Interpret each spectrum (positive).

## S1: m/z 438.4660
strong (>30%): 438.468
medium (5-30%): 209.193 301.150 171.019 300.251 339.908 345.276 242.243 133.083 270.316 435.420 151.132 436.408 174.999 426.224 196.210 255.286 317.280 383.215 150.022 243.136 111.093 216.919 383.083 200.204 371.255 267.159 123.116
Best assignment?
Tentative composition C29H60NO+. This scan alone may not settle the call. Some main peaks are unassigned, so the spectrum may be mixed. Eluted at 682 s.

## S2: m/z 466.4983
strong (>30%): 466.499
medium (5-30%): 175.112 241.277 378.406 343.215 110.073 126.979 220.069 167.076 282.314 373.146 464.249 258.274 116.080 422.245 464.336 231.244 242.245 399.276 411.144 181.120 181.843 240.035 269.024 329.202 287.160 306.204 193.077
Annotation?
Tentative composition C31H64NO+. Eluted at 743 s.

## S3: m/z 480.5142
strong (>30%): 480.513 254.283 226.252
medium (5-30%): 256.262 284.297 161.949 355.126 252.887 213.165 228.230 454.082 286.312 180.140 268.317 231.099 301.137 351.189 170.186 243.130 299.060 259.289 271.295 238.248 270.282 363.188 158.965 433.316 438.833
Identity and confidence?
Tentative composition C32H66NO+. Eluted at 724 s.

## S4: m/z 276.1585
strong (>30%): 175.063 [C10H9NO2+•]
medium (5-30%): 188.070 [C11H10NO2+ (C5H12O lost)] 146.061 202.087 [C12H12NO2+ (C4H10O lost)] 274.181 133.055 149.022 276.159 [C16H22NO3+ (precursor)] 216.102 [C13H14NO2+ (C3H8O lost)] 203.094 [C12H13NO2+•] 132.046 192.080 [C14H10N+ (C2H12O3 lost)] 176.067 269.147 130.064 230.120 262.114 218.109 146.082 [C6H12NO3+] 162.055 [C9H8NO2+] 128.063 [C10H8+•] 162.105 95.063 191.086 [C15H11+ (CH11NO3 lost)] 198.108 179.085 [C14H11+ (C2H11NO3 lost)] 177.067 264.120
Which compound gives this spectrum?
C16H22NO3+; most likely C16H21NO3 as [M+H]+. No structure assigned. Confidence 0.87. Eluted at 687 s.
Candidates for C16H21NO3 [M+H]+, with the chance of each: CCCC(O)CCCc1nc2ccccc2c(O)c1O (in silico): 10%; 3-hydroxy-2-(7-hydroxyheptyl)-1H-quinolin-4-one, OCCCCCCCc1nc2ccccc2c(O)c1O (in silico): 9%; other: 81%

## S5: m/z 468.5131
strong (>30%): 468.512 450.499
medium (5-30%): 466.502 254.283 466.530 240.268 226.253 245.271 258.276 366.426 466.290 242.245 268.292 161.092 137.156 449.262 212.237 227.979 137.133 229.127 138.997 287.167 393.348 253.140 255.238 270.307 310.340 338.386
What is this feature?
Tentative composition C31H66NO+. Eluted at 770 s.

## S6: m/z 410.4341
strong (>30%): 158.153 [C9H20NO+] 410.436 [C27H56NO+ (precursor)]
medium (5-30%): 120.985 343.220 180.986 271.274 362.653 369.247 109.103 307.363 159.156 186.189 105.066 153.159 135.112 233.228 149.064 408.121 240.302 172.170 [C10H22NO+] 391.284 173.196 211.227 367.167 280.299 [C19H38N+] 214.216 [C13H28NO+] 216.927 179.063
Which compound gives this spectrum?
Tentative composition C27H56NO+. This scan alone may not settle the call. Confidence 0.80. Eluted at 693 s.

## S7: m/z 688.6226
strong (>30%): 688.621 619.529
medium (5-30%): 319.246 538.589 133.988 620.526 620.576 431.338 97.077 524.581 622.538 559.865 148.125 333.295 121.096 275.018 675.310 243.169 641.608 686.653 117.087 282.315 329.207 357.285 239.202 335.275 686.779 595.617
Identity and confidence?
Ion formula C42H83NNaO4+; adduct and structure open. This ion alone may not settle the call. Eluted at 717 s.

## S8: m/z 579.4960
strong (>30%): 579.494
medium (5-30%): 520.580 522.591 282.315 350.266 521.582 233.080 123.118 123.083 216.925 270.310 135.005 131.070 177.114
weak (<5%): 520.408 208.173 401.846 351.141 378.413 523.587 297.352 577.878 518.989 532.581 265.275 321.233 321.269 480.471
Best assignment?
Unassigned. Eluted at 731 s.

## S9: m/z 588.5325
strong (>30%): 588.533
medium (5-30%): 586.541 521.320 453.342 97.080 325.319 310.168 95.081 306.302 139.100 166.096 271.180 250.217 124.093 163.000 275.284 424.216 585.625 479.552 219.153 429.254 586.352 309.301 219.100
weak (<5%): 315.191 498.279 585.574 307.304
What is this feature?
Ion formula C36H71NNaO3+; adduct and structure open. This ion alone may not settle the call. Eluted at 727 s.

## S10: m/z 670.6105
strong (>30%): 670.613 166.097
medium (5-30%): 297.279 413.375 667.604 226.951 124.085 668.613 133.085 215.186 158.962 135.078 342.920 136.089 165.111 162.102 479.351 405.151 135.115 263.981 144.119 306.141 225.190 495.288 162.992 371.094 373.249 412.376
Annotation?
Ion formula C42H81NNaO3+; adduct and structure open. This ion alone may not settle the call. Eluted at 779 s.

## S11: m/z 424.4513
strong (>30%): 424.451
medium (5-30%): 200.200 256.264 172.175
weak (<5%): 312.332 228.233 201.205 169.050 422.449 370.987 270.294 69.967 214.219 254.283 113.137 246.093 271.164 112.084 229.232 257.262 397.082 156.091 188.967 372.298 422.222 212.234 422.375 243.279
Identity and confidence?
Tentative composition C28H58NO+. Eluted at 661 s.

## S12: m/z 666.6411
strong (>30%): 264.268 [C18H34N+]
medium (5-30%): 282.280 [C18H36NO+] 252.270 [C17H34N+] 265.272 663.617 631.621 522.611 211.205 [C14H27O+] 648.629 [C42H82NO3+ (H2O lost)] 496.144 523.602 297.274 139.152 307.229 109.106 292.293 412.353 250.312 253.277 393.329 415.315 177.136 506.344 650.658 133.065 [C9H9O+] 290.929 618.621 [C41H80NO2+ (CH4O2 lost)] 107.087
Identity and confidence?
Probably Cer 42:1;O3, C42H83NO4, as [M+H]+. Confidence 0.75. Eluted at 721 s.

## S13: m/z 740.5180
strong (>30%): 164.008 [C2H8NNaO4P+] 232.134 [C14H18NO2+] 697.476 [C37H71NaO8P+ (C2H5N lost)]
medium (5-30%): 260.163 599.504 578.508 231.130 670.616 740.513 [C39H76NNaO8P+ (precursor)] 249.155 696.448 532.497 310.003 248.171 120.986 530.531 [C36H68NO+] 193.007 216.942 434.860 462.537 208.136 253.178 404.312 [C23H43NNaO3+] 698.484 403.173 697.139 113.133 [C8H17+] 177.111
What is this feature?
A weak lead: PE 34:1, C39H76NO8P, [M+Na]+. This scan alone may not settle the call. Confidence 0.68. Eluted at 781 s.

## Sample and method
Source given for the study: Pseudomonas aeruginosa group
Mass spectrometer: maXis
Material: sputum culture in artificial CF medium
Setting: pH 7
Health: cystic fibrosis
Data set: WinCF pH Experiments
